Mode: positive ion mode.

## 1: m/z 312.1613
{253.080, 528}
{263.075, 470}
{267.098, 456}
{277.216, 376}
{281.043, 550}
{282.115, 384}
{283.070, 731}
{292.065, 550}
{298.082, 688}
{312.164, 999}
Formula: undetermined. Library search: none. Observed at 17.1 min.

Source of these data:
Organism: Bacteria (unidentified marine isolate)
MS platform: micrOTOF-Q II
Preparation in this study: Cultures in A1 liquid medium extracted with ethyl acetate; reverse phase C18 LC-MS on micrOTOF-Q II, electrospray positive mode.
Material: bacterial culture extract
Method: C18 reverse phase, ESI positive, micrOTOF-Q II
Medium: A1 liquid medium
Extract: ethyl acetate
Insecticidal activity class: C
Title: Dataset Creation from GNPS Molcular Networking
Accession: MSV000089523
